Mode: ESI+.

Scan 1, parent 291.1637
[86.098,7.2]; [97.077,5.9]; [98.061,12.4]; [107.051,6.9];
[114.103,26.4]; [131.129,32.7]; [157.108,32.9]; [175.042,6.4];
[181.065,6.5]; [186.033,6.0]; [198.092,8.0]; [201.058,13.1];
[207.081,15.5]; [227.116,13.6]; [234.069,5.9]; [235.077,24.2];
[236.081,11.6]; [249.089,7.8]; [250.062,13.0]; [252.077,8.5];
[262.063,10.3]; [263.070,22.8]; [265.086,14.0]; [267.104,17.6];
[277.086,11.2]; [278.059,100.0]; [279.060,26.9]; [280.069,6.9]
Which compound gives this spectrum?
By mass alone: 97.077 C5H9N2+. No confident formula. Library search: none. Retention 3.3 min.

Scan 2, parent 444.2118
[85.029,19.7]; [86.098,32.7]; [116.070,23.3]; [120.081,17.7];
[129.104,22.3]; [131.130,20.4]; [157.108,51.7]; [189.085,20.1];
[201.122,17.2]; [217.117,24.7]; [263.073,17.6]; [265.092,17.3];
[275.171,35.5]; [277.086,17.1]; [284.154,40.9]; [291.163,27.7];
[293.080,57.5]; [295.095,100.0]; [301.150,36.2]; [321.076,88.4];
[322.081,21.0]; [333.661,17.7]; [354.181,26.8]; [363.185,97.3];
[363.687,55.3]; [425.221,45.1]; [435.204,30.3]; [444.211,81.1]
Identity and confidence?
By mass alone: 157.108 C6H13N4O+, 131.130 C5H15N4+, 120.081 C8H10N+, 116.070 C5H10NO2+, 85.029 C4H5O2+. No confident formula. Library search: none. Retention 3.1 min.

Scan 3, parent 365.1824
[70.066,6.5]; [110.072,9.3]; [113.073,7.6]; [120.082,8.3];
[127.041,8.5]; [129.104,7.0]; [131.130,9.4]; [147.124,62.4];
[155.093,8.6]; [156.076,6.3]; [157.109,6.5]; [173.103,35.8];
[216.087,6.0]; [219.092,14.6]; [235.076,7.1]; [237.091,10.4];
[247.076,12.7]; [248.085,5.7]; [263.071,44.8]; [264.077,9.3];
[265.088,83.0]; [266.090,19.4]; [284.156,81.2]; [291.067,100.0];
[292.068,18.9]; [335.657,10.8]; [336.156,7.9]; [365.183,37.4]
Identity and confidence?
By mass alone: 173.103 C6H13N4O2+, 156.076 C6H10N3O2+, 155.093 C6H11N4O+, 147.124 C5H15N4O+, 131.130 C5H15N4+, 129.104 C6H13N2O+, 120.082 C8H10N+, 70.066 C4H8N+. No confident formula. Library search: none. Retention 3.1 min.

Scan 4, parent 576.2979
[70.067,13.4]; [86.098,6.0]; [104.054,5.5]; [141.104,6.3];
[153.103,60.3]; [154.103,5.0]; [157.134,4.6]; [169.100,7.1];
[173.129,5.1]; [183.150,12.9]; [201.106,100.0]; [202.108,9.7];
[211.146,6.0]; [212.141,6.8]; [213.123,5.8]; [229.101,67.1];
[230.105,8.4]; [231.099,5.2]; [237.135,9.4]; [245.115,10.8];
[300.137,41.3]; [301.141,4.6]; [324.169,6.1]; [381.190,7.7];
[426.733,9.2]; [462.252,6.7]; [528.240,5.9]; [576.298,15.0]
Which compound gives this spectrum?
By mass alone: 153.103 C8H13N2O+, 86.098 C5H12N+. No confident formula. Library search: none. Retention 3.4 min.

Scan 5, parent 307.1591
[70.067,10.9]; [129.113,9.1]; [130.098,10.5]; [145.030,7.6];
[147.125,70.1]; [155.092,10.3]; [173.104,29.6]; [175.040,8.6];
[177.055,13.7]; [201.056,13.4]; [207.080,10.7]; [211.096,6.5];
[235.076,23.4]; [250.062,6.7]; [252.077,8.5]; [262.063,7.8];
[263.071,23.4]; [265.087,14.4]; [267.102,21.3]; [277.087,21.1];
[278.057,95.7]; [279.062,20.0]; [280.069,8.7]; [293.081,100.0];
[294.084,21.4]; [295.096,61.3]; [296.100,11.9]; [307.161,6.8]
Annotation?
Likely metal adduct ion. Estimated probability 0.56. Retention 3.2 min.

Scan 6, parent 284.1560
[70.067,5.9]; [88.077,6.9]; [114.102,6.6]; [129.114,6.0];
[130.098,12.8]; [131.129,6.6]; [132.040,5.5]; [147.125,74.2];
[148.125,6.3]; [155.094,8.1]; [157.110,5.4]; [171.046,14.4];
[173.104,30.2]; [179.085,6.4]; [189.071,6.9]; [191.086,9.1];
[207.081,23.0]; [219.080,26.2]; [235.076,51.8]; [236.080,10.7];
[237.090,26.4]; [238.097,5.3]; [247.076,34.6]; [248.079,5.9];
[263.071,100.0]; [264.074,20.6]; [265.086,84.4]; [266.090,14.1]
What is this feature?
By mass alone: 147.125 C5H15N4O+, 129.114 C5H13N4+. No confident formula. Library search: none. Retention 3.4 min.

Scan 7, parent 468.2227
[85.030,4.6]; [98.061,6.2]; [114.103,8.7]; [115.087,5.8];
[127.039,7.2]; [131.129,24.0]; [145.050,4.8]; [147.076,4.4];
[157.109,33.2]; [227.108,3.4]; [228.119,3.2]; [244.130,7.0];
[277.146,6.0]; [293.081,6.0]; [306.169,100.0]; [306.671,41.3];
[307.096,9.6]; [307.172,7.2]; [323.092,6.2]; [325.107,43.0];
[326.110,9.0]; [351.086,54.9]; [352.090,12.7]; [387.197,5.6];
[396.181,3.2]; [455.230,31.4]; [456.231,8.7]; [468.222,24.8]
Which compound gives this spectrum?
Losses from the precursor: C6H10O5 to 306.169. By mass alone: 131.129 C5H15N4+, 115.087 C5H11N2O+, 98.061 C5H8NO+. No confident formula. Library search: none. Retention 3.2 min.

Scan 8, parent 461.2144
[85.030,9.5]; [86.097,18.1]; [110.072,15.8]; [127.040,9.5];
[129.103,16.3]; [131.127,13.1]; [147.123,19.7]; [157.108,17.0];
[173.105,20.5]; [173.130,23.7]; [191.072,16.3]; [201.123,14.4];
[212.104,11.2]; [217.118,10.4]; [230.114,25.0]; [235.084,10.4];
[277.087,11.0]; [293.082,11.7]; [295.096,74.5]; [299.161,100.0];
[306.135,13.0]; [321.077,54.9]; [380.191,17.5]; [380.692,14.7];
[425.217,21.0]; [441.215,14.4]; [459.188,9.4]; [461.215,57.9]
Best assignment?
Losses from the precursor: C6H10O5 to 299.161. By mass alone: 127.040 C6H7O3+, 86.097 C5H12N+. No confident formula. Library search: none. Retention 3.0 min.

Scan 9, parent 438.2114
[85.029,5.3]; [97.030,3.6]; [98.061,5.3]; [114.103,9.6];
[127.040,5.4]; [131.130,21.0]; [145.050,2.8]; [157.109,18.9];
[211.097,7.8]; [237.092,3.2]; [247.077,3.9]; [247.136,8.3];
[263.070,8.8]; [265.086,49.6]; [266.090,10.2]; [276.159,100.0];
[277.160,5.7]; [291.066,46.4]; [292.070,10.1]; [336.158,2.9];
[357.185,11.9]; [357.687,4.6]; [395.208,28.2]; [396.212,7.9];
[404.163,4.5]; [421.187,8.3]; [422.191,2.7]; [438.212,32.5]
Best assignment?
Losses from the precursor: C6H10O5 to 276.159. By mass alone: 131.130 C5H15N4+, 127.040 C6H7O3+, 98.061 C5H8NO+, 85.029 C4H5O2+. Formula candidates: C23H28N5O4+ 0.16. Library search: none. Retention 3.2 min.

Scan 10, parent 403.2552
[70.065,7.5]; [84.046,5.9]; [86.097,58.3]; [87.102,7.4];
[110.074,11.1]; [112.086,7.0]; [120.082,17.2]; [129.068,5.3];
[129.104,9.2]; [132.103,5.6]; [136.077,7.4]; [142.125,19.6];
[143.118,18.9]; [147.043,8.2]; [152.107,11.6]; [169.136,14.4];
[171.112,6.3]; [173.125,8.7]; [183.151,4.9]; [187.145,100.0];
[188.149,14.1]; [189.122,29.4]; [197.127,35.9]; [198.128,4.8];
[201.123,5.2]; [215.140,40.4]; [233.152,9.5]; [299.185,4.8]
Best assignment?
Likely formula C18H34N4O6 ([M+H]+, ion C18H35N4O6+). Class: Polypeptides. Estimated probability 0.78. Retention 3.3 min.
Fragment ions: m/z 299.185 C16H27O5+ (C2H8N4O lost) | m/z 215.140 C10H19N2O3+ (C8H16N2O3 lost) | m/z 201.123 C9H17N2O3+ | m/z 187.145 C9H19N2O2+ | m/z 183.151 C10H19N2O+ | m/z 152.107 C9H14NO+ | m/z 143.118 C7H15N2O+ | m/z 136.077 C8H10NO+ | m/z 132.103 C6H14NO2+ | m/z 120.082 C8H10N+ | m/z 112.086 C5H10N3+ | m/z 86.097 C5H12N+ | m/z 84.046 C4H6NO+ | m/z 70.065 C4H8N+

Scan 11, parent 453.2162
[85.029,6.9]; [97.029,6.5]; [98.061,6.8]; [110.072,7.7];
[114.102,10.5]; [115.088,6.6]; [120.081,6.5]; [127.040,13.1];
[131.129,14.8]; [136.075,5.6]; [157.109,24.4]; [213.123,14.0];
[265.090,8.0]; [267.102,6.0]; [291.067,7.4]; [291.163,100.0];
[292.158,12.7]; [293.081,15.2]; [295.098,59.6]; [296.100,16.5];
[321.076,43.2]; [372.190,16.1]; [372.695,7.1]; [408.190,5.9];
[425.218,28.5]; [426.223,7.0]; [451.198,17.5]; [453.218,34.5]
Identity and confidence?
Losses from the precursor: C6H10O5 to 291.163. By mass alone: 127.040 C6H7O3+, 120.081 C8H10N+, 115.088 C5H11N2O+, 114.102 C5H12N3+, 98.061 C5H8NO+, 97.029 C5H5O2+, 85.029 C4H5O2+. No confident formula. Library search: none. Retention 2.9 min.

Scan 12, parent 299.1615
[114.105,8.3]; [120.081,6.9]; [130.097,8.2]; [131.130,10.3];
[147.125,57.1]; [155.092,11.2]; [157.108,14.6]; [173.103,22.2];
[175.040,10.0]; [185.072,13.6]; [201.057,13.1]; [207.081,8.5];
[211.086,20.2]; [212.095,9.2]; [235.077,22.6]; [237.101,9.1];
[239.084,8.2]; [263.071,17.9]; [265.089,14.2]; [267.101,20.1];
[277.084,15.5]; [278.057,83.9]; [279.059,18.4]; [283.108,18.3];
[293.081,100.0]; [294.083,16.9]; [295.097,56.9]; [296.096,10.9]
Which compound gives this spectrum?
By mass alone: 147.125 C5H15N4O+, 131.130 C5H15N4+, 130.097 C5H12N3O+, 120.081 C8H10N+. No confident formula. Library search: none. Retention 3.4 min.

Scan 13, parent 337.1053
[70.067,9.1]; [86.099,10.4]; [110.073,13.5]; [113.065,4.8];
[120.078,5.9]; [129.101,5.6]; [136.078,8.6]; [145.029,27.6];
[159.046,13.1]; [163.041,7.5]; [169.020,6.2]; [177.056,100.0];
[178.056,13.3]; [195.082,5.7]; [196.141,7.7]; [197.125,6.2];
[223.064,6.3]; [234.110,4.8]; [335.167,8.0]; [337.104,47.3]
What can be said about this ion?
Likely Diethylene glycol dibenzoate, O=C(OCCOCCOC(=O)c1ccccc1)c1ccccc1 (C18H18O5, [M+Na]+). Another ion of the same compound would help confirm this. Estimated probability 0.71. Retention 3.0 min.
Fragment ions: m/z 337.104 C18H18NaO5+ precursor | m/z 195.082 C14H11O+ (C4H7NaO4 lost) | m/z 177.056 C10H9O3+ (C8H9NaO2 lost) | m/z 145.029 C9H5O2+ (C9H13NaO3 lost)

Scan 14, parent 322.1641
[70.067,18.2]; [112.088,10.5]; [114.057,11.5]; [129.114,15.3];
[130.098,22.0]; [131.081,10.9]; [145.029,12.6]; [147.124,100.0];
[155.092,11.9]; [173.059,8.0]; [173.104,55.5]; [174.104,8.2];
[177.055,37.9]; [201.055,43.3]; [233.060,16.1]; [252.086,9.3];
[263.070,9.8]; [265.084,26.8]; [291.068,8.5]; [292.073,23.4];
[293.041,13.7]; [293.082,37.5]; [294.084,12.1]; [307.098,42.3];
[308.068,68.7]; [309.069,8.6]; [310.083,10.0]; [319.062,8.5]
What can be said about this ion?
By mass alone: 147.124 C5H15N4O+, 129.114 C5H13N4+. No confident formula. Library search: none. Retention 3.3 min.

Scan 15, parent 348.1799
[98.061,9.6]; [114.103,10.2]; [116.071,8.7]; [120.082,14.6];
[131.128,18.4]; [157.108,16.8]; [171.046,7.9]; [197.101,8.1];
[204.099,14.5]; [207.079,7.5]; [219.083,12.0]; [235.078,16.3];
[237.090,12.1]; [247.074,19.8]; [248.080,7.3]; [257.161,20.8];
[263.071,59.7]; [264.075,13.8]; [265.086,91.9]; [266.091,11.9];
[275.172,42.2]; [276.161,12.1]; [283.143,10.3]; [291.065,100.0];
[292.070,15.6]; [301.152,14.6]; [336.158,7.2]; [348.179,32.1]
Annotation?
By mass alone: 157.108 C6H13N4O+, 120.082 C8H10N+, 116.071 C5H10NO2+, 98.061 C5H8NO+. No confident formula. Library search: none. Retention 3.4 min.

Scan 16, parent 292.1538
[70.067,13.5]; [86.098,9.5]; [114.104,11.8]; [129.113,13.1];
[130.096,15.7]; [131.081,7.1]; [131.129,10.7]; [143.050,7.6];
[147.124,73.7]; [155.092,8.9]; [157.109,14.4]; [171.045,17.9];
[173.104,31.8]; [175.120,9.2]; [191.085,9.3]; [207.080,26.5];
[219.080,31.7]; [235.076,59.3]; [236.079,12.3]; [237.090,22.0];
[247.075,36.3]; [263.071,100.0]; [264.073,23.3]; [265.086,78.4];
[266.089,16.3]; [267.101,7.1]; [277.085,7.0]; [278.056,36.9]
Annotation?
By mass alone: 157.109 C6H13N4O+, 147.124 C5H15N4O+, 131.129 C5H15N4+, 131.081 C5H11N2O2+, 86.098 C5H12N+. No confident formula. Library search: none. Retention 3.2 min.

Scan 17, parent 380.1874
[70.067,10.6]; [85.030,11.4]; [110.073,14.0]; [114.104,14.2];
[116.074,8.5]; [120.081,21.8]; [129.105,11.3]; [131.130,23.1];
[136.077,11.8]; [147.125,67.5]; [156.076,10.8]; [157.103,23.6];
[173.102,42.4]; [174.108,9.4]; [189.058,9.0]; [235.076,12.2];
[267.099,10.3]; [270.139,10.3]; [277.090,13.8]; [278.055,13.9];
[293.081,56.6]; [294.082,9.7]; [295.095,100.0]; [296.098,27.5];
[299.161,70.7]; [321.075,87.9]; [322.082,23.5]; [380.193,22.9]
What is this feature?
By mass alone: 156.076 C6H10N3O2+, 147.125 C5H15N4O+, 136.077 C8H10NO+, 131.130 C5H15N4+, 120.081 C8H10N+. No confident formula. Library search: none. Retention 3.0 min.

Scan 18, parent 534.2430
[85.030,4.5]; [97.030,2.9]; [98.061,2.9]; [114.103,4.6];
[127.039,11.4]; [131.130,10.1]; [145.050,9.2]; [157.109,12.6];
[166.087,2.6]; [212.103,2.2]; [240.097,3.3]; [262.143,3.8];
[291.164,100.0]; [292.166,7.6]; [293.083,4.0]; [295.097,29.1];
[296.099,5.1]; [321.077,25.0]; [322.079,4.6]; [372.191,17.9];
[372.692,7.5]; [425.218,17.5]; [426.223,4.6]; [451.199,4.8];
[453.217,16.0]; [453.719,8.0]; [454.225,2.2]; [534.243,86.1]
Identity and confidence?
Losses from the precursor: C6H10O5 to 372.191. By mass alone: 157.109 C6H13N4O+, 131.130 C5H15N4+. No confident formula. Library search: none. Retention 3.1 min.

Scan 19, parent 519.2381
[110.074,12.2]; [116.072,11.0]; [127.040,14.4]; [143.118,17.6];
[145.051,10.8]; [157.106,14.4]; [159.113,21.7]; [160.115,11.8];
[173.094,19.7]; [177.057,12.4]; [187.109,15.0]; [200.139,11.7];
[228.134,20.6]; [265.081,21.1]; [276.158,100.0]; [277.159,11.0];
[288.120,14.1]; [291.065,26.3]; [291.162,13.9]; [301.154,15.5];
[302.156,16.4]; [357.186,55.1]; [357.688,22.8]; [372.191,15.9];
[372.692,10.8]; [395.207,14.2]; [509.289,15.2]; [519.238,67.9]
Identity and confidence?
Losses from the precursor: C6H10O5 to 357.186. By mass alone: 127.040 C6H7O3+, 116.072 C5H10NO2+. No confident formula. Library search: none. Retention 3.2 min.

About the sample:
Source given for the study: food fermentation metagenome
Instrument: maXis
Preparation in this study: Ethanol extraction of fermented liquids; C18 reversed-phase UHPLC, Bruker maXis Impact, positive polarity LC-MS/MS.
Method: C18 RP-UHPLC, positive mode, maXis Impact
Extract: ethanol
Dataset: GFOP - Food - Plate3 fermentedLQ
